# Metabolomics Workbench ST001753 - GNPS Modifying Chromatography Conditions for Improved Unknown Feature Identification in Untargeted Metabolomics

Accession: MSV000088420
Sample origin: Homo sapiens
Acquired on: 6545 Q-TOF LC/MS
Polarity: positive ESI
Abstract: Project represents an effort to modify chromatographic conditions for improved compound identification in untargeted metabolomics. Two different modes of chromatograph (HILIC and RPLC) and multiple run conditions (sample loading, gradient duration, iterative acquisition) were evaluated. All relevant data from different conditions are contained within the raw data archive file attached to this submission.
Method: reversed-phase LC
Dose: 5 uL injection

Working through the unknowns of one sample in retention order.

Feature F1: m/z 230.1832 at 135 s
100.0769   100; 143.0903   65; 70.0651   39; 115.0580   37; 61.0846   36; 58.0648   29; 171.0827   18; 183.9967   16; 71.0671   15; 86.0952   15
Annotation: Small ions: 86.0952 C5H12N+.

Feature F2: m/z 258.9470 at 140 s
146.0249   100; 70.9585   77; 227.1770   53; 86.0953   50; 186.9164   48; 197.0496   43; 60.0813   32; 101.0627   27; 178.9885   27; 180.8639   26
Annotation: Neutral losses: SO3 to 178.9885.

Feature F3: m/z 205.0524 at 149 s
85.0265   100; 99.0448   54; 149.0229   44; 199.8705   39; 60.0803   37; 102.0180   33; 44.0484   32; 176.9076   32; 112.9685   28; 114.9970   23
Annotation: Small ions: 99.0448 C5H7O2+.

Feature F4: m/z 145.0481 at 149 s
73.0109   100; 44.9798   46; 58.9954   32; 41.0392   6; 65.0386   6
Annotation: Small ions: 65.0386 C5H5+.

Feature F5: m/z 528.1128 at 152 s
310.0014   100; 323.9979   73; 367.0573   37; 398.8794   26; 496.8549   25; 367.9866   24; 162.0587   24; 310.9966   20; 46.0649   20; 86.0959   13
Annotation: Small ions: 86.0959 C5H12N+, 46.0649 C2H8N+. Ranked ion formulas (unconfirmed): C17H28N3O12P2+ (score 0.18, explains 78%).

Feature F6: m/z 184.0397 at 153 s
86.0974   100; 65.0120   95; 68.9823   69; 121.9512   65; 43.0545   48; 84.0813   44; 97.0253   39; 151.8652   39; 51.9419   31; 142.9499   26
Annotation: No confident match or formula.

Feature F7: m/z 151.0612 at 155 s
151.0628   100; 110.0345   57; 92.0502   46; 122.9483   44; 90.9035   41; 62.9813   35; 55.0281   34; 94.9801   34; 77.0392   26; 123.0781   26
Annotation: Small ions: 55.0281 C2H3N2+.

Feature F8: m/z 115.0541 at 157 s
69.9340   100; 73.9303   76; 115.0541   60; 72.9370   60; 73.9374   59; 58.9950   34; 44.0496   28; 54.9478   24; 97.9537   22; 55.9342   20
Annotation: Best ion formula, uncertain: C9H7+. This spectrum alone may not be enough to confirm it. Much of the strong signal is not assigned to this ion.

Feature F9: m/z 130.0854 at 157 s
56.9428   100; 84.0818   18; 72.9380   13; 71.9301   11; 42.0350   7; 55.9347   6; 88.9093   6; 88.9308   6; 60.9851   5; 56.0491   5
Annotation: Small ions: 84.0818 C5H10N+. Possible markers: 84.0818 (lysine or pipecolate immonium).

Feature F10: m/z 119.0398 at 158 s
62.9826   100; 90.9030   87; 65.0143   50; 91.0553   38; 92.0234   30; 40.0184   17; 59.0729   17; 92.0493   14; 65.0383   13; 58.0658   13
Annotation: Small ions: 58.0658 C3H8N+, 40.0184 C2H2N+.

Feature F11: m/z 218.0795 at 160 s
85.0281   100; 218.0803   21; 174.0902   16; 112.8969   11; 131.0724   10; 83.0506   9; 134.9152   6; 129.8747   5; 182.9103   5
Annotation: Neutral losses: CO2 to 174.0902. Small ions: 85.0281 C4H5O2+.

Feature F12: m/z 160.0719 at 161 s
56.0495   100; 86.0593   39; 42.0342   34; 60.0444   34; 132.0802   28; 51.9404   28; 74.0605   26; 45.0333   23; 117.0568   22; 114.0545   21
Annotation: Small ions: 114.0545 C5H8NO2+, 86.0593 C4H8NO+, 74.0605 C3H8NO+, 60.0444 C2H6NO+, 56.0495 C3H6N+, 45.0333 C2H5O+, 42.0342 C2H4N+. Ranked ion formulas (unconfirmed): C5H10N3O3+ (score 0.32, explains 58%).

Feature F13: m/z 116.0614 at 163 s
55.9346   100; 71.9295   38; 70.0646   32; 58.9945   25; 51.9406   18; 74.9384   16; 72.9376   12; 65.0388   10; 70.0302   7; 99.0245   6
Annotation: Small ions: 65.0388 C5H5+.

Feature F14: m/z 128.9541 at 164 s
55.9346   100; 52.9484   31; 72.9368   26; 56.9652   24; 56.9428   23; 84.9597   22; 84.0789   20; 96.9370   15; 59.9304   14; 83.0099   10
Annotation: Likely inorganic or metal-containing ion.

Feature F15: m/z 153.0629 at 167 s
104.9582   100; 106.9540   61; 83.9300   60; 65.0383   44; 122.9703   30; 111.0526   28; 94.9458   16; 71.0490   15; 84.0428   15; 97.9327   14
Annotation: Neutral losses: C2H2O to 111.0526.

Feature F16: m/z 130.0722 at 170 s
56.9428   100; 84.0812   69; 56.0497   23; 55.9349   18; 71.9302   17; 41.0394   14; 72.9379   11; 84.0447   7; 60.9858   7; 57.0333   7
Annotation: Small ions: 84.0812 C5H10N+, 84.0447 C4H6NO+, 57.0333 C3H5O+, 56.0497 C3H6N+. Possible markers: 84.0812 (lysine or pipecolate immonium).

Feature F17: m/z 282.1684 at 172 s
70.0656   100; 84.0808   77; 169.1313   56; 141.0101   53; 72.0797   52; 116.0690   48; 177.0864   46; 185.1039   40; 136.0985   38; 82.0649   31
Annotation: Small ions: 84.0808 C5H10N+, 82.0649 C5H8N+, 72.0797 C4H10N+, 70.0656 C4H8N+. Possible markers: 84.0808 (lysine or pipecolate immonium), 70.0656 (proline immonium).

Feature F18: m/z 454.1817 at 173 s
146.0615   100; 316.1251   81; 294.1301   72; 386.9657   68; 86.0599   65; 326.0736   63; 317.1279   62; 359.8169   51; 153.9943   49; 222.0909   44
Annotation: Small ions: 86.0599 C4H8NO+.

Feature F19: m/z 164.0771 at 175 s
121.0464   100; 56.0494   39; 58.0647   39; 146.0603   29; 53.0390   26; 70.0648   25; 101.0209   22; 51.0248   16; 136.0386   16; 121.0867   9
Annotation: Small ions: 70.0648 C4H8N+, 58.0647 C3H8N+. Possible markers: 70.0648 (proline immonium).

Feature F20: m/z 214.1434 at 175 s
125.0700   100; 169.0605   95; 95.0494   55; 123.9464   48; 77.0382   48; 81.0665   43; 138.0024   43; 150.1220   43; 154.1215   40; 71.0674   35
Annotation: Neutral losses: C2H4O2 to 154.1215.

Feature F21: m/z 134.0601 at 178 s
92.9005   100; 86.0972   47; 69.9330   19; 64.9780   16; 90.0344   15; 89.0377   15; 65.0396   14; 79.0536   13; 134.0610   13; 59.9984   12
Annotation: Likely formula C8H7NO ([M+H]+, ion C8H8NO+). Much of the strong signal is not assigned to this ion.

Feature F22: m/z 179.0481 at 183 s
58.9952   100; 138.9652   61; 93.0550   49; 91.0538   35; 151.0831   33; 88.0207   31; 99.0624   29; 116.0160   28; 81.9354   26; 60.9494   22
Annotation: Tentatively Cys-gly, NC(CS)C(=O)NCC(=O)O or a related isomer (C5H10N2O3S, [M+H]+). Much of the strong signal is not assigned to this ion.

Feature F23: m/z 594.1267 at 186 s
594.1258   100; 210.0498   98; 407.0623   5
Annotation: Ranked ion formulas (unconfirmed): C26H28NO13S+ (score 0.26, explains 94%).

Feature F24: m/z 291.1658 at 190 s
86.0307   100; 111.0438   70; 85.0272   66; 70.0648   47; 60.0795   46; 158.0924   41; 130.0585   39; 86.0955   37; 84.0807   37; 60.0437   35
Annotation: Small ions: 86.0955 C5H12N+, 84.0807 C5H10N+, 70.0648 C4H8N+, 60.0795 C3H10N+, 60.0437 C2H6NO+. Possible markers: 86.0955 (leucine or isoleucine immonium), 84.0807 (lysine or pipecolate immonium), 70.0648 (proline immonium).

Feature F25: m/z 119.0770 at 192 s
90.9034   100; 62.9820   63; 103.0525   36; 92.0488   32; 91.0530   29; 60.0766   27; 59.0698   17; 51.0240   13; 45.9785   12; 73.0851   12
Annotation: No confident match or formula.

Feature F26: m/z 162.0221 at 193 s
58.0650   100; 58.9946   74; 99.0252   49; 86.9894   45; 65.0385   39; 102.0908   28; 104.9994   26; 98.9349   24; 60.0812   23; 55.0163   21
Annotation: Neutral losses: C2H5NO2 to 86.9894. Ranked ion formulas (unconfirmed): C5H8NO3S+ (score 0.80, explains 51%). Under C5H8NO3S+: fragments: 104.9994 C3H5O2S+, 86.9894 C3H3OS+, 65.0385 C5H5+, 58.9946 C2H3S+, 58.0650 C3H8N+.

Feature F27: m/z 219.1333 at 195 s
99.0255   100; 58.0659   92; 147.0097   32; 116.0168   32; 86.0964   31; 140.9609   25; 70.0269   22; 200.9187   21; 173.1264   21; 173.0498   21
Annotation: Best ion formula, uncertain: C9H19N2O4+. Much of the strong signal is not assigned to this ion.

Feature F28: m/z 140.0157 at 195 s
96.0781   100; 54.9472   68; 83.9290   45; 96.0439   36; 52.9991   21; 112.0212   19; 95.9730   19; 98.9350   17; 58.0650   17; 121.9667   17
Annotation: Neutral losses: CO to 112.0212.

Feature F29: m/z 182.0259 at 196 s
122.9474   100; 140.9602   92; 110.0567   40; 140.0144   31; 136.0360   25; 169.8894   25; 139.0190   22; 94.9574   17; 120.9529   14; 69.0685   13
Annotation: Neutral losses: C2H2O to 140.0144, HNCO to 139.0190.

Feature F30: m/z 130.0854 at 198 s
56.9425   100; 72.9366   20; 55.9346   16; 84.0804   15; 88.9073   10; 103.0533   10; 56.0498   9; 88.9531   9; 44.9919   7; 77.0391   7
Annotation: Best ion formula, uncertain: C6H12NO2+. This spectrum alone may not be enough to confirm it. Much of the strong signal is not assigned to this ion.

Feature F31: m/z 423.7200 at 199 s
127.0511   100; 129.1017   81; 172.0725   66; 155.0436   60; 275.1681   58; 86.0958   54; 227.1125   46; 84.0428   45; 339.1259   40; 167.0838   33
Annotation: Small ions: 86.0958 C5H12N+. Possible markers: 86.0958 (leucine or isoleucine immonium).

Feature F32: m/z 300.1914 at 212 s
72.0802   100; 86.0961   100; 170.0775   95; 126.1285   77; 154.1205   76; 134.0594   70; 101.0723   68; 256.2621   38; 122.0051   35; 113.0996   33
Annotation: Small ions: 126.1285 C8H16N+, 86.0961 C5H12N+, 72.0802 C4H10N+. Possible markers: 86.0961 (leucine or isoleucine immonium).

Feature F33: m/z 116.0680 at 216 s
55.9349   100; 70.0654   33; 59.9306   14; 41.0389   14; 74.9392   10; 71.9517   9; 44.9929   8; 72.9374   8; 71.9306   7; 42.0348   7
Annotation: Not annotated.

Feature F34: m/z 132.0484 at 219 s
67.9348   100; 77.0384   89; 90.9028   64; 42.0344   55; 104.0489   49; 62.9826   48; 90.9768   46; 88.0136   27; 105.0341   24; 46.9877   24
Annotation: Small ions: 42.0344 C2H4N+.
